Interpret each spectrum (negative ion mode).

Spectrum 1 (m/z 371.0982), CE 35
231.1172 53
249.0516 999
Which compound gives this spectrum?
Ion formula probably C16H19O10-. This scan alone may not settle the call. Some main peaks are unassigned, so the spectrum may be mixed. RT 41.2 min.

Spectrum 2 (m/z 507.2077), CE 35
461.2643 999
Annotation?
Ion formula probably C22H35O13-. This scan alone may not settle the call. Some main peaks are unassigned, so the spectrum may be mixed. RT 41.4 min.

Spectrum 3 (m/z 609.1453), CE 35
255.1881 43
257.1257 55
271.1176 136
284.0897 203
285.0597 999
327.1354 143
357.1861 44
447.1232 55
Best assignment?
Ion formula probably C27H29O16-. This ion alone may not settle the call. RT 41.5 min.

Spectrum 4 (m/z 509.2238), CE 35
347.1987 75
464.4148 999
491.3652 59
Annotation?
The ion is C22H37O13-. This scan alone may not settle the call. Some main peaks are unassigned, so the spectrum may be mixed. RT 41.5 min.

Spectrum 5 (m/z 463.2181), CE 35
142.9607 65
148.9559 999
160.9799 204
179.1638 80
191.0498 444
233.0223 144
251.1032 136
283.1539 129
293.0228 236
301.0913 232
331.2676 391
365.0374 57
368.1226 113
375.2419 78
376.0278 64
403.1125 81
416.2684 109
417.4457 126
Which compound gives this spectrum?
Ion formula probably C21H35O11-. Some main peaks are unassigned, so the spectrum may be mixed. RT 41.5 min.

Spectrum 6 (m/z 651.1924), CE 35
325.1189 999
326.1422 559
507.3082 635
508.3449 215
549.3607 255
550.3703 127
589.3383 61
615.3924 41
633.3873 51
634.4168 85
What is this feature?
Ion formula probably C30H35O16-. This scan alone may not settle the call. Some main peaks are unassigned, so the spectrum may be mixed. RT 41.6 min.

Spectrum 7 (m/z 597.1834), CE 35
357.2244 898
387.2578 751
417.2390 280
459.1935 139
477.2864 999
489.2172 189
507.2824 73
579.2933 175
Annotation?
Ion formula probably C27H33O15-. This scan alone may not settle the call. Some main peaks are unassigned, so the spectrum may be mixed. RT 41.9 min.

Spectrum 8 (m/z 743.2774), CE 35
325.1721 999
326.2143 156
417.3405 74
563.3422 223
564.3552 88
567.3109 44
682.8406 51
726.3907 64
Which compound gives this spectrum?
Ion formula probably C34H47O18-. This scan alone may not settle the call. Some main peaks are unassigned, so the spectrum may be mixed. RT 41.9 min.

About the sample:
Listed for the study as a whole: Petroselinum crispum, blank sample
Acquired on: LTQ-FT (Thermo Fisher Scientific)
Sample metadata: treatment: cultivation shelf grown, 34S labeled; cultivar: Paramount; organism: Petroselinum crispum
Project: LC-MS analysis of parsley
